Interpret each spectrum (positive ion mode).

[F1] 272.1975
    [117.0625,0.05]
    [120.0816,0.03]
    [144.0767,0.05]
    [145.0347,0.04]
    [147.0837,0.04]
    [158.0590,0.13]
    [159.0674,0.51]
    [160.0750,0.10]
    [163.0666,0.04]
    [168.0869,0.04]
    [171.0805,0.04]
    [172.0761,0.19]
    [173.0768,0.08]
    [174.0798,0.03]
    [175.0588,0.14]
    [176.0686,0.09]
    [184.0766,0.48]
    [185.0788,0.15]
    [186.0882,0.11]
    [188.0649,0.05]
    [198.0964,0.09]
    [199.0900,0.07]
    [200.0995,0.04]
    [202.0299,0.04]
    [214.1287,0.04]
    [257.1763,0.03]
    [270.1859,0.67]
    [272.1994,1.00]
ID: Probably not a sample metabolite as such: magnesium adduct ion, MgC13H27N3Na+. This scan alone may not settle the call. Eluted at 3.9 min.

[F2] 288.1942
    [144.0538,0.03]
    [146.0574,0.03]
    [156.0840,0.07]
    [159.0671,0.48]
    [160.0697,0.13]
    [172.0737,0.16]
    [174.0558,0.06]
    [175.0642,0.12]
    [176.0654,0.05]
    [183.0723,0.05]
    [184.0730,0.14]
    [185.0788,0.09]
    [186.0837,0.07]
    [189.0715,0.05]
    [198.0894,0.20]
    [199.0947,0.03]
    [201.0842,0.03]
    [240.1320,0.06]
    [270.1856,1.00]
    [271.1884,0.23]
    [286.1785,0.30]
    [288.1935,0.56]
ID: Tentative composition C18H26NO2+. This scan alone may not settle the call. Eluted at 3.9 min.

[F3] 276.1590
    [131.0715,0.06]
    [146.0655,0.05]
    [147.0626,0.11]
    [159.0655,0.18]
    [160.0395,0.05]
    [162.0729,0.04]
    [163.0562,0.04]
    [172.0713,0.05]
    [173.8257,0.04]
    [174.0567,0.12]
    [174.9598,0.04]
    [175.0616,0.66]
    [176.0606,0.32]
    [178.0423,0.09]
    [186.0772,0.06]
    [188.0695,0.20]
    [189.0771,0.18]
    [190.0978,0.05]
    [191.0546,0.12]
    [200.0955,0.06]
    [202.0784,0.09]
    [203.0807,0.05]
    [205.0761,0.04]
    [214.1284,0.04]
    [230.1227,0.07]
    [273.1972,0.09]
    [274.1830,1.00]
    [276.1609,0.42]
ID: Ion C16H22NO3+, likely [M+H]+ of C16H21NO3; structure open. Likely class: Quinolines and derivatives. This scan alone may not settle the call. Eluted at 4.0 min.
Structure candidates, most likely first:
  2-heptyl-1,3-dihydroxyquinolin-4-one, CCCCCCCc1c(O)c(=O)c2ccccc2n1O as [M+H]+, p=11%
  1-hydroxy-2-(7-hydroxyheptyl)quinolin-1-ium-4-ol, OCCCCCCCc1cc(O)c2ccccc2[n+]1O as [M+H]+, p=9%
  3-hydroxy-2-(7-hydroxyheptyl)-1H-quinolin-4-one, OCCCCCCCc1nc2ccccc2c(O)c1O as [M+H]+ (in silico), p=9%
  none of these, p=71%

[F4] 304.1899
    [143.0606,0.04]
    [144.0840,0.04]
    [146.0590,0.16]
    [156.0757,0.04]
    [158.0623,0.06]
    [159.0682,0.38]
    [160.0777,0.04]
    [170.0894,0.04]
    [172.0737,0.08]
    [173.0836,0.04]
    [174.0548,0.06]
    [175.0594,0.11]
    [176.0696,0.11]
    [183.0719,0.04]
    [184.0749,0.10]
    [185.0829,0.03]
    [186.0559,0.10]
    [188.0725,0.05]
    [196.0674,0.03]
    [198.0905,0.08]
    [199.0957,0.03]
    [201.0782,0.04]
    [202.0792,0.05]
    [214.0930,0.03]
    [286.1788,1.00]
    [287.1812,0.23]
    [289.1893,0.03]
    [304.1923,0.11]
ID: Losses from the precursor: H2O to 286.1788. Tentative composition C18H26NO3+. Eluted at 4.1 min.

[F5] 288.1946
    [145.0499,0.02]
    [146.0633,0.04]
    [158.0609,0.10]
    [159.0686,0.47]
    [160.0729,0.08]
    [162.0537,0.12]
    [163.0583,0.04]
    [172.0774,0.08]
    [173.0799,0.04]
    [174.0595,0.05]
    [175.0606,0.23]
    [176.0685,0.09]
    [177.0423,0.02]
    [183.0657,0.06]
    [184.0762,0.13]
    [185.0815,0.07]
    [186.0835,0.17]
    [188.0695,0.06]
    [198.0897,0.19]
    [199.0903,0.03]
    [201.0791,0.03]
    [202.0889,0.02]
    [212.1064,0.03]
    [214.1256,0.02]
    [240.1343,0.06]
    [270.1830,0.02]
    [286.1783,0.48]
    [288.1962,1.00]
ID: The ion is C18H26NO2+. Eluted at 4.1 min.

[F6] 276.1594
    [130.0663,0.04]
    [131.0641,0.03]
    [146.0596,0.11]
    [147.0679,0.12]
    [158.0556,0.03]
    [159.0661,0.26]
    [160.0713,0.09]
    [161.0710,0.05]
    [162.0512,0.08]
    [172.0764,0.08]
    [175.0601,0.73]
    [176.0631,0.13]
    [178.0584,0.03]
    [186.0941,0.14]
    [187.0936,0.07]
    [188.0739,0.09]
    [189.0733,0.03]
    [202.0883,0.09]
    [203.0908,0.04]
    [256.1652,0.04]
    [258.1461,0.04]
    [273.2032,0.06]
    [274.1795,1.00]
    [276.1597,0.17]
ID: Ion C16H22NO3+, likely [M+H]+ of C16H21NO3; structure open. Some main peaks are unassigned, so the spectrum may be mixed. Eluted at 4.2 min.

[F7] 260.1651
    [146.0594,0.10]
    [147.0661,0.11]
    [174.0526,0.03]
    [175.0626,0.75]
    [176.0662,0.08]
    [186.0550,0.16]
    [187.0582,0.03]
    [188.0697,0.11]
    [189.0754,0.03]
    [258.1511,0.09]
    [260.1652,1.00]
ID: Ion C16H22NO2+, likely [M+H]+ of C16H21NO2; structure open. Eluted at 4.3 min.
Structure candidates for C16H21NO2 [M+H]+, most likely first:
  2-heptyl-3-hydroxy-4(1H)-Quinolone, CCCCCCCc1nc2ccccc2c(O)c1O, p=39%
  none of these, p=61%

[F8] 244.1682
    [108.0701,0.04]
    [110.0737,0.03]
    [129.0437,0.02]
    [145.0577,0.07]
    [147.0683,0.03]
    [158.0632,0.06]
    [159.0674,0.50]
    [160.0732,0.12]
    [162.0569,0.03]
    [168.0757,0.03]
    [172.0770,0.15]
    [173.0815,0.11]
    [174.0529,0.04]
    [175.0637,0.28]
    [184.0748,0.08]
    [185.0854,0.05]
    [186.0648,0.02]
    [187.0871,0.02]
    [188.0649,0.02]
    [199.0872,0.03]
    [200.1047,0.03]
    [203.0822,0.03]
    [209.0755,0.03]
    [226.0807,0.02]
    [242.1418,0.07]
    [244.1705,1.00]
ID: Ion C16H22NO+, likely [M+H]+ of C16H21NO; structure open. Eluted at 3.9 min.

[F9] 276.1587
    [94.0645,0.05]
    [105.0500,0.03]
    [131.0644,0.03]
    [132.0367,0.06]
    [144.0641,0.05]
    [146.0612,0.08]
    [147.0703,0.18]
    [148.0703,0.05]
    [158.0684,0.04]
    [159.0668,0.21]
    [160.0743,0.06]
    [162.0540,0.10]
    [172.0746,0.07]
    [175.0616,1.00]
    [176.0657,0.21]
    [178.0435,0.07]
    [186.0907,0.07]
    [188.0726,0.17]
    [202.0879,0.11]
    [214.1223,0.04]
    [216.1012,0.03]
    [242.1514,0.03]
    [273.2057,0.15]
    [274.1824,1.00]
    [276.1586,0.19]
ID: Ion C16H22NO3+, likely [M+H]+ of C16H21NO3; structure open. Eluted at 4.1 min.

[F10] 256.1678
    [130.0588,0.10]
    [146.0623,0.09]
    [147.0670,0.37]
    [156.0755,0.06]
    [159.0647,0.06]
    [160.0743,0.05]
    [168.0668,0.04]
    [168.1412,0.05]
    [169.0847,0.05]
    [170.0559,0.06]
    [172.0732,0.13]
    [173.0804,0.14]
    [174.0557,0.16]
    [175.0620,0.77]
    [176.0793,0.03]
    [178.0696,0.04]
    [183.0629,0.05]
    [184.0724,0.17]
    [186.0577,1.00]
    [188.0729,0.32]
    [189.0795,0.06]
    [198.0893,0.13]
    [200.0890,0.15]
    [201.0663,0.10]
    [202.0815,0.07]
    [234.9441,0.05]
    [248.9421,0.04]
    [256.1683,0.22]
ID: Tentative composition C17H22NO+. This scan alone may not settle the call. Some main peaks are unassigned, so the spectrum may be mixed. Eluted at 4.2 min.

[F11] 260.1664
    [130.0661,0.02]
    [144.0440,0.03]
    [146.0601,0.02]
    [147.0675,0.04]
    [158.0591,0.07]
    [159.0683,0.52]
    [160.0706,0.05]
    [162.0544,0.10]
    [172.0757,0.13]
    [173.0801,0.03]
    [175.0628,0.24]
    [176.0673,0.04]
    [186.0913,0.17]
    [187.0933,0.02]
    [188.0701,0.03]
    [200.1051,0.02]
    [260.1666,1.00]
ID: Probably not a sample metabolite as such: calcium adduct ion, CaC15H26N+. Eluted at 4.1 min.

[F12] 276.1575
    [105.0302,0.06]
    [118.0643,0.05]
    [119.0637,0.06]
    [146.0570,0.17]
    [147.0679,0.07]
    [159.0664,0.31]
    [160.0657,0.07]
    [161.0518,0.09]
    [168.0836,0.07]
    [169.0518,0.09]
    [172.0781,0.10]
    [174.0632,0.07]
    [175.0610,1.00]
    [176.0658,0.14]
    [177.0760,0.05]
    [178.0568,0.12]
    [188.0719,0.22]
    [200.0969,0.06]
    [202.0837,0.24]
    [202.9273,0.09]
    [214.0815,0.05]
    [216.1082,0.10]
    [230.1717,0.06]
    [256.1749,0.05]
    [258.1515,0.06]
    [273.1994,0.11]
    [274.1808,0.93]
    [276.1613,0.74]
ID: The ion is C16H22NO3+. Eluted at 4.0 min.

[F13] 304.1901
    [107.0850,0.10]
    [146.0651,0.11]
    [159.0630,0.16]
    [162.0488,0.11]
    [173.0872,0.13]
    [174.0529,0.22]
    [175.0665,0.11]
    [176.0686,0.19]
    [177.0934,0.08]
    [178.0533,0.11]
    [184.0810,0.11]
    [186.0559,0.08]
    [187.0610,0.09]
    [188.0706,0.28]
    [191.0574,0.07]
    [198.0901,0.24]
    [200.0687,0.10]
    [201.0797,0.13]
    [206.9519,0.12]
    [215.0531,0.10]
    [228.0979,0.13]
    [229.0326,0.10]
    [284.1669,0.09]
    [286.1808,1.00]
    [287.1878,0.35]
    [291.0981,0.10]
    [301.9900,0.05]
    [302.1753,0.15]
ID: Losses from the precursor: H2O to 286.1808. Tentative composition C18H26NO3+. Eluted at 3.9 min.

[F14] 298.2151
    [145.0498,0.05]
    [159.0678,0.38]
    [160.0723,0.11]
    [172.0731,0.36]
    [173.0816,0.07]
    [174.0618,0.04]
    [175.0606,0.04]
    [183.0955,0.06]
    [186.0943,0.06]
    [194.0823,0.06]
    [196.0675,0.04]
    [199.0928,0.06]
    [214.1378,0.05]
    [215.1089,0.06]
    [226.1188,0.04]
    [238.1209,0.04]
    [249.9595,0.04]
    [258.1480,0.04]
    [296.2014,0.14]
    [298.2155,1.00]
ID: Ion C20H28NO+, likely [M+H]+ of C20H27NO; structure open. Eluted at 4.3 min.

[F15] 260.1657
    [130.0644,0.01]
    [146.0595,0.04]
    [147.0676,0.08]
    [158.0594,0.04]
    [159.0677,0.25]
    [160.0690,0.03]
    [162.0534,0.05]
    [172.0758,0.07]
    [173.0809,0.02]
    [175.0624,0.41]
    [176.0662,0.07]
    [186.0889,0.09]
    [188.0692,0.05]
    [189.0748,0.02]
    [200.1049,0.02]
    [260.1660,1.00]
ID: Probably not a sample metabolite as such: calcium adduct ion, CaC15H26N+. Eluted at 4.0 min.

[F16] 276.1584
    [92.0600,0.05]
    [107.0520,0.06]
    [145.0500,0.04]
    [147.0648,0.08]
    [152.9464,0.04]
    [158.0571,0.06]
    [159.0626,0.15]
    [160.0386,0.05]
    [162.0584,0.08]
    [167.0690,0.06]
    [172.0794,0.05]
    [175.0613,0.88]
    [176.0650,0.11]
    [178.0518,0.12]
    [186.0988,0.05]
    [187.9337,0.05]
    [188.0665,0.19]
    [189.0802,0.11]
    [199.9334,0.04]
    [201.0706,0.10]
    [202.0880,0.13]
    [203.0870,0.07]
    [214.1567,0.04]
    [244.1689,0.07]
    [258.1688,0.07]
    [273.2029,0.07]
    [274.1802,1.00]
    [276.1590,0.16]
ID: Tentative composition C16H22NO3+. This scan alone may not settle the call. Eluted at 3.9 min.

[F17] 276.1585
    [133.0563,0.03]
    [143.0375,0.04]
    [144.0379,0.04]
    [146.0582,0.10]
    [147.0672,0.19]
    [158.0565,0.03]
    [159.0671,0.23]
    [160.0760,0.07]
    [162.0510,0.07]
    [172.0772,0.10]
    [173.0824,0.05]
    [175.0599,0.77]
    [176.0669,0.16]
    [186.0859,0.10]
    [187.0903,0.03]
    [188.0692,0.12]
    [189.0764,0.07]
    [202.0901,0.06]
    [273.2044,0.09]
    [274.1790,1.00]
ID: The ion is C16H22NO3+. Some main peaks are unassigned, so the spectrum may be mixed. Eluted at 4.2 min.

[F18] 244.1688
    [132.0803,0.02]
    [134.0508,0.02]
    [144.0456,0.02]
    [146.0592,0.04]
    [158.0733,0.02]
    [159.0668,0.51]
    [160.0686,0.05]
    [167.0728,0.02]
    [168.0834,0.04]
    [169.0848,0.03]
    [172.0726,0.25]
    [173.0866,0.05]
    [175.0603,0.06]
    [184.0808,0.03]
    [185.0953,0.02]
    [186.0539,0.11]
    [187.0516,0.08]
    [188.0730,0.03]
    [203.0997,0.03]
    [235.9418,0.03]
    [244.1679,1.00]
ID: Tentative composition C16H22NO+. This scan alone may not settle the call. Eluted at 4.0 min.

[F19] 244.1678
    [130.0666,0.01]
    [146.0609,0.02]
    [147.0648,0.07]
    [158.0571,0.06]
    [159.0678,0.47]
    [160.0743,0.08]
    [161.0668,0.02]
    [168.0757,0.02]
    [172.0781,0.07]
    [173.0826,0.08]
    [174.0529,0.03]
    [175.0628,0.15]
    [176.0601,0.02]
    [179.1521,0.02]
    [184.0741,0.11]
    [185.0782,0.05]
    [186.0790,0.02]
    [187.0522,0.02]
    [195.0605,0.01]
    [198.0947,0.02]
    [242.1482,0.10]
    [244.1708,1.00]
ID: Tentative composition C16H22NO+. This scan alone may not settle the call. Eluted at 3.9 min.

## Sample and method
Sample origin: Pseudomonas aeruginosa
MS platform: microTOF LC
Study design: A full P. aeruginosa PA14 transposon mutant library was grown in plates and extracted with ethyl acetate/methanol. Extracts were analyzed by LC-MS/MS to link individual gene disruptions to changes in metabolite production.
Extract: ethyl acetate/methanol
Genotype: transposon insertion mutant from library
Strain: PA14
Project: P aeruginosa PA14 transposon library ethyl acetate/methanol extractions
Keywords: proteomics
